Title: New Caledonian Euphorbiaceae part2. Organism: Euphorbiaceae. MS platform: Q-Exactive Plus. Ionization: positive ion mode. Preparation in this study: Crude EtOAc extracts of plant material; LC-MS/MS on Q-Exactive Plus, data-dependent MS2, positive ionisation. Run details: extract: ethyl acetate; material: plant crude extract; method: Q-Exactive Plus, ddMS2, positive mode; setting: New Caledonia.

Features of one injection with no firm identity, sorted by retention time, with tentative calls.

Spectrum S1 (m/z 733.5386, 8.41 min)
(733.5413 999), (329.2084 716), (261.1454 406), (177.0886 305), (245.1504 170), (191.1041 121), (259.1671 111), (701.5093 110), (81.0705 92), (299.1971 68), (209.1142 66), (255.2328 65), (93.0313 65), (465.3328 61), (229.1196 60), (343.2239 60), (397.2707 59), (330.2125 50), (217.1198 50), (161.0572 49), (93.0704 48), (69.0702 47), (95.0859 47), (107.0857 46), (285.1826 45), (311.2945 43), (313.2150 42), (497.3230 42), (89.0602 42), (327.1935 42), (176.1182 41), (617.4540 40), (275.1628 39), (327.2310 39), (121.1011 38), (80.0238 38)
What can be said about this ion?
Low-mass fragments fit 107.0857 C8H11+, 95.0859 C7H11+, 93.0704 C7H9+, 89.0602 C4H9O2+, 81.0705 C6H9+, 69.0702 C5H9+.

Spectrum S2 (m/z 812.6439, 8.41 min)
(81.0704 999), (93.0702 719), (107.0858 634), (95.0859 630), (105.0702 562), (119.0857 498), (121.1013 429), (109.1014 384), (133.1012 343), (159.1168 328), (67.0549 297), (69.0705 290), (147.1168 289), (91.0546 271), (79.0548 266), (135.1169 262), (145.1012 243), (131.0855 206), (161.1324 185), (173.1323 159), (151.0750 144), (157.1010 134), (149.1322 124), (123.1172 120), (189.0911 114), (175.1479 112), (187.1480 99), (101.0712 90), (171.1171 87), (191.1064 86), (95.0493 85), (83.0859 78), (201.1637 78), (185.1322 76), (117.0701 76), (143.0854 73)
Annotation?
Low-mass fragments fit 173.1323 C13H17+, 171.1171 C13H15+, 161.1324 C12H17+, 159.1168 C12H15+, 157.1010 C12H13+, 147.1168 C11H15+, 145.1012 C11H13+, 143.0854 C11H11+, 131.0855 C10H11+, 123.1172 C9H15+, 119.0857 C9H11+, 117.0701 C9H9+, 109.1014 C8H13+, 107.0858 C8H11+, 105.0702 C8H9+, 101.0712 C4H9N2O+, 95.0859 C7H11+, 95.0493 C6H7O+, 93.0702 C7H9+, 91.0546 C7H7+, 83.0859 C6H11+, 81.0704 C6H9+, 79.0548 C6H7+. Often a marker: 91.0546 (benzyl or tropylium); isomers are possible.

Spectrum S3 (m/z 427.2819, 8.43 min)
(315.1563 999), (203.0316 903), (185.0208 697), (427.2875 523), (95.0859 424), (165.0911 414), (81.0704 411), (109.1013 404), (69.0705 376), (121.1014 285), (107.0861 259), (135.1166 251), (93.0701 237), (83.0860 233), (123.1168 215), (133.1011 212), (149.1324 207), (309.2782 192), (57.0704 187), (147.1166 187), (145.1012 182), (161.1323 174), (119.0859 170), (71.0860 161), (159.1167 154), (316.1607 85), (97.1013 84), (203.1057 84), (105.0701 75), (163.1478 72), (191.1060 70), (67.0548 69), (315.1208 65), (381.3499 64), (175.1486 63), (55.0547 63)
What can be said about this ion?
Low-mass fragments fit 161.1323 C12H17+, 159.1167 C12H15+, 149.1324 C11H17+, 147.1166 C11H15+, 145.1012 C11H13+, 123.1168 C9H15+, 119.0859 C9H11+, 109.1013 C8H13+, 107.0861 C8H11+, 105.0701 C8H9+, 97.1013 C7H13+, 95.0859 C7H11+, 93.0701 C7H9+, 83.0860 C6H11+, 81.0704 C6H9+, 71.0860 C5H11+, 69.0705 C5H9+, 55.0547 C4H7+.

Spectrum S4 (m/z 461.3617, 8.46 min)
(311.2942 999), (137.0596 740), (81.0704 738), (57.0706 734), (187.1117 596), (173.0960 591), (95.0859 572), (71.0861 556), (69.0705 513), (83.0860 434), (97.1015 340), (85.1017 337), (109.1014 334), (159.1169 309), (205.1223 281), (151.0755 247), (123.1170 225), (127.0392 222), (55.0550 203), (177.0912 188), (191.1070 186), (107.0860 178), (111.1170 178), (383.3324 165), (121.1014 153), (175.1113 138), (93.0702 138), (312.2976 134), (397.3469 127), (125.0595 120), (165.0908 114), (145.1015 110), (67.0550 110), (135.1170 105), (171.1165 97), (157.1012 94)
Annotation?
Low-mass fragments fit 173.0960 C12H13O+, 159.1169 C12H15+, 157.1012 C12H13+, 151.0755 C9H11O2+, 145.1015 C11H13+, 127.0392 C6H7O3+, 125.0595 C7H9O2+, 123.1170 C9H15+, 111.1170 C8H15+, 109.1014 C8H13+, 107.0860 C8H11+, 97.1015 C7H13+, 95.0859 C7H11+, 93.0702 C7H9+, 85.1017 C6H13+, 83.0860 C6H11+, 81.0704 C6H9+.

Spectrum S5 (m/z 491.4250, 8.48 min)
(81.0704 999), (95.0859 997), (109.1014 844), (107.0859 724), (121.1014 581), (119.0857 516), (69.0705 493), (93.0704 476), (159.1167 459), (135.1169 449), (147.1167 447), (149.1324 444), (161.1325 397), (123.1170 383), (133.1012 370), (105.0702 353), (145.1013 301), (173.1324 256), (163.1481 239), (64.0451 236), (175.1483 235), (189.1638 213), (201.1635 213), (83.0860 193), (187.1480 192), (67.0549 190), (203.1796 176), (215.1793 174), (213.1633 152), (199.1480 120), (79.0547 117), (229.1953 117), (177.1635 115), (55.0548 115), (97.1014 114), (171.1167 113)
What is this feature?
Low-mass fragments fit 173.1324 C13H17+, 171.1167 C13H15+, 163.1481 C12H19+, 161.1325 C12H17+, 159.1167 C12H15+, 149.1324 C11H17+, 147.1167 C11H15+, 145.1013 C11H13+, 123.1170 C9H15+, 119.0857 C9H11+, 109.1014 C8H13+, 107.0859 C8H11+, 105.0702 C8H9+, 97.1014 C7H13+, 95.0859 C7H11+, 93.0704 C7H9+, 83.0860 C6H11+, 81.0704 C6H9+, 79.0547 C6H7+.

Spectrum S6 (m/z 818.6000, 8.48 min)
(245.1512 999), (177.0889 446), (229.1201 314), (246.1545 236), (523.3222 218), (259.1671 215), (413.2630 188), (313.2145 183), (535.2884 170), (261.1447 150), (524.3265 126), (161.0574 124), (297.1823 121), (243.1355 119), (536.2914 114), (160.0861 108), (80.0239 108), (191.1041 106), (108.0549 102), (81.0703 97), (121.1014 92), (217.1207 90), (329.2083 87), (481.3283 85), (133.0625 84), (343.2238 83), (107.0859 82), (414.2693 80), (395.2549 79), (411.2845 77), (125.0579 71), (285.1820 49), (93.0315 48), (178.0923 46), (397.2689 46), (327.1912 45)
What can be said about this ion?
Low-mass fragments fit 107.0859 C8H11+, 81.0703 C6H9+.

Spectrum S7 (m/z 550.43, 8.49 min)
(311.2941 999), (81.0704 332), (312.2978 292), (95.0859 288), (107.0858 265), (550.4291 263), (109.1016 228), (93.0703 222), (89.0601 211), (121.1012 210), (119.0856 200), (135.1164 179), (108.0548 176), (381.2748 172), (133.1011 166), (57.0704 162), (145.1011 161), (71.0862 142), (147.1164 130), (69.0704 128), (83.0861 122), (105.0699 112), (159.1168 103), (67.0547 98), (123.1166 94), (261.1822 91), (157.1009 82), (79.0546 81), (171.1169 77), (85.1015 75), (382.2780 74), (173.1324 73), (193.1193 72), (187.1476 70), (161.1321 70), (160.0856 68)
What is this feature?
Low-mass fragments fit 173.1324 C13H17+, 171.1169 C13H15+, 159.1168 C12H15+, 145.1011 C11H13+, 123.1166 C9H15+, 119.0856 C9H11+, 109.1016 C8H13+, 107.0858 C8H11+, 105.0699 C8H9+, 95.0859 C7H11+, 93.0703 C7H9+, 89.0601 C4H9O2+, 85.1015 C6H13+, 83.0861 C6H11+, 81.0704 C6H9+, 79.0546 C6H7+, 69.0704 C5H9+, 67.0547 C5H7+. Often a marker: 89.0601 (polyethylene glycol unit); isomers are possible.

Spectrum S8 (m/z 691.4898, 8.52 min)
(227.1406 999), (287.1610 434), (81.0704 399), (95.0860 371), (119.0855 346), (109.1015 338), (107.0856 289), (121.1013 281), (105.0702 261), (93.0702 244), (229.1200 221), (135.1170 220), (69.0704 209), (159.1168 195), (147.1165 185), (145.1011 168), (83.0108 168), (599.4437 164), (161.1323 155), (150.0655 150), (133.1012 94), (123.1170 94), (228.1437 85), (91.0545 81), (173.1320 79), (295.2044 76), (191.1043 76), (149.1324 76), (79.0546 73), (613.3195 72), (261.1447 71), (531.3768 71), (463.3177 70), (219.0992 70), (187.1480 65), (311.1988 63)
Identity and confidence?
Low-mass fragments fit 161.1323 C12H17+, 159.1168 C12H15+, 149.1324 C11H17+, 145.1011 C11H13+, 123.1170 C9H15+, 119.0855 C9H11+, 109.1015 C8H13+, 107.0856 C8H11+, 105.0702 C8H9+, 95.0860 C7H11+, 93.0702 C7H9+, 91.0545 C7H7+, 81.0704 C6H9+, 79.0546 C6H7+, 69.0704 C5H9+.

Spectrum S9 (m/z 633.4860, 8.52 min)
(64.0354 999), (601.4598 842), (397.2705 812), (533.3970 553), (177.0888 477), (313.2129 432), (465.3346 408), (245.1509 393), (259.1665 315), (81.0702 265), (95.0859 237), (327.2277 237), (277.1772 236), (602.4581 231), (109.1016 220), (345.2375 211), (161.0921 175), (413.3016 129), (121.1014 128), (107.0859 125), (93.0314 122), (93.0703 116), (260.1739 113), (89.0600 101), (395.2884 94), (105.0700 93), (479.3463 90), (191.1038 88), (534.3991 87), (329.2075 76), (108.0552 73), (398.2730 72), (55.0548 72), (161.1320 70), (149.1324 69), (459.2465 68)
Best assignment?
Low-mass fragments fit 161.0921 C6H13N2O3+, 149.1324 C11H17+, 109.1016 C8H13+, 107.0859 C8H11+, 105.0700 C8H9+, 95.0859 C7H11+, 93.0703 C7H9+, 89.0600 C4H9O2+, 81.0702 C6H9+.

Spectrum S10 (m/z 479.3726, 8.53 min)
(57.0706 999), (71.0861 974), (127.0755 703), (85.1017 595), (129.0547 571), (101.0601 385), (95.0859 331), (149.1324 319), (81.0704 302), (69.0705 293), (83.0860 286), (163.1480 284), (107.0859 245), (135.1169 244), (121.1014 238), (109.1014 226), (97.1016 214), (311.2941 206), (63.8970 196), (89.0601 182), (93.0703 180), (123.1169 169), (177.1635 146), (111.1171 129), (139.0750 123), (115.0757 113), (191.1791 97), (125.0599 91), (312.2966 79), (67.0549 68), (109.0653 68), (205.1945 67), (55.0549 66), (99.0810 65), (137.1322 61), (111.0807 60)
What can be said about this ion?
Low-mass fragments fit 163.1480 C12H19+, 149.1324 C11H17+, 137.1322 C10H17+, 129.0547 C6H9O3+, 127.0755 C7H11O2+, 125.0599 C7H9O2+, 123.1169 C9H15+, 115.0757 C6H11O2+, 111.1171 C8H15+, 111.0807 C7H11O+, 109.1014 C8H13+, 109.0653 C7H9O+, 107.0859 C8H11+, 101.0601 C5H9O2+, 99.0810 C6H11O+, 97.1016 C7H13+, 95.0859 C7H11+, 93.0703 C7H9+, 89.0601 C4H9O2+, 85.1017 C6H13+, 83.0860 C6H11+, 81.0704 C6H9+. Often a marker: 89.0601 (polyethylene glycol unit); isomers are possible.

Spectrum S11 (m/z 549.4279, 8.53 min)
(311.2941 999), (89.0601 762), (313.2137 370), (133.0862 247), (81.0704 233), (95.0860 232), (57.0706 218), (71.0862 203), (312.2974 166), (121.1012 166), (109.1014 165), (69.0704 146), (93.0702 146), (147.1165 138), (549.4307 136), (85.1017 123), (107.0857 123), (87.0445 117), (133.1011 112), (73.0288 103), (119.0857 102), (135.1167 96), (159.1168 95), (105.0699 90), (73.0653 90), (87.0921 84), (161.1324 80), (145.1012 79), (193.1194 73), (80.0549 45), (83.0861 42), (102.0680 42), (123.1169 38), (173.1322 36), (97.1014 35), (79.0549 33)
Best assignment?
Low-mass fragments fit 161.1324 C12H17+, 159.1168 C12H15+, 145.1012 C11H13+, 119.0857 C9H11+, 109.1014 C8H13+, 107.0857 C8H11+, 105.0699 C8H9+, 95.0860 C7H11+, 93.0702 C7H9+, 89.0601 C4H9O2+, 87.0921 C4H11N2+, 87.0445 C4H7O2+, 85.1017 C6H13+, 81.0704 C6H9+, 73.0653 C4H9O+, 73.0288 C3H5O2+, 69.0704 C5H9+. Often a marker: 89.0601 (polyethylene glycol unit); isomers are possible.

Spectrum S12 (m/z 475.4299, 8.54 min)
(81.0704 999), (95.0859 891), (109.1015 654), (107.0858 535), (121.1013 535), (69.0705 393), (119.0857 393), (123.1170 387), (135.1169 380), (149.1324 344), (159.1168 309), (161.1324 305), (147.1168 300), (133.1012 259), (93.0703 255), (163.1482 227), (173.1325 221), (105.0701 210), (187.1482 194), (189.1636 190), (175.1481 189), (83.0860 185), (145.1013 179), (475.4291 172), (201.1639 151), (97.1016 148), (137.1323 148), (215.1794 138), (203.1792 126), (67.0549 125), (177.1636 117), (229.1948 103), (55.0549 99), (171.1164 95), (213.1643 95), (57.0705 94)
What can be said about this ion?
Low-mass fragments fit 173.1325 C13H17+, 163.1482 C12H19+, 161.1324 C12H17+, 159.1168 C12H15+, 149.1324 C11H17+, 147.1168 C11H15+, 145.1013 C11H13+, 137.1323 C10H17+, 123.1170 C9H15+, 119.0857 C9H11+, 109.1015 C8H13+, 107.0858 C8H11+, 105.0701 C8H9+, 97.1016 C7H13+, 95.0859 C7H11+, 93.0703 C7H9+, 83.0860 C6H11+, 81.0704 C6H9+.

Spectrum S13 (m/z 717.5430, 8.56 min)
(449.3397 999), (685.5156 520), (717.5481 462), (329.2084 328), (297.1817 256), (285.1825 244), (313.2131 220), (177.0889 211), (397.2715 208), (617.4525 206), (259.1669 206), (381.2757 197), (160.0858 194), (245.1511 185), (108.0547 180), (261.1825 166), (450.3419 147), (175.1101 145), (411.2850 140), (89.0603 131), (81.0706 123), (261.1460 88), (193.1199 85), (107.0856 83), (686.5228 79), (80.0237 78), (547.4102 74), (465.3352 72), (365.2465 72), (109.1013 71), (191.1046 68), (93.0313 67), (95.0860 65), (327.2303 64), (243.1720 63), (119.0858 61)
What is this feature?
Low-mass fragments fit 119.0858 C9H11+, 109.1013 C8H13+, 107.0856 C8H11+, 95.0860 C7H11+.

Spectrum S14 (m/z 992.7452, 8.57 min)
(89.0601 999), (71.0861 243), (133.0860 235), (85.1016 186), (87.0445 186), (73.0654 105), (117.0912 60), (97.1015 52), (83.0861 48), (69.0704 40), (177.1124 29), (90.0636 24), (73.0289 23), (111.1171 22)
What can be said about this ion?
Low-mass fragments fit 117.0912 C6H13O2+, 97.1015 C7H13+, 89.0601 C4H9O2+, 87.0445 C4H7O2+, 85.1016 C6H13+, 73.0654 C4H9O+, 71.0861 C5H11+. Often a marker: 89.0601 (polyethylene glycol unit); isomers are possible.

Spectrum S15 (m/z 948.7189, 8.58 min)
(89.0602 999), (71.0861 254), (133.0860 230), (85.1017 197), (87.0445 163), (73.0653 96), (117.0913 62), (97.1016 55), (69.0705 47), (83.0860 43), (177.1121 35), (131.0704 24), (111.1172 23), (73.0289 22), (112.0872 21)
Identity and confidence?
Low-mass fragments fit 117.0913 C6H13O2+, 97.1016 C7H13+, 89.0602 C4H9O2+, 87.0445 C4H7O2+, 85.1017 C6H13+, 73.0653 C4H9O+. Often a marker: 89.0602 (polyethylene glycol unit); isomers are possible.
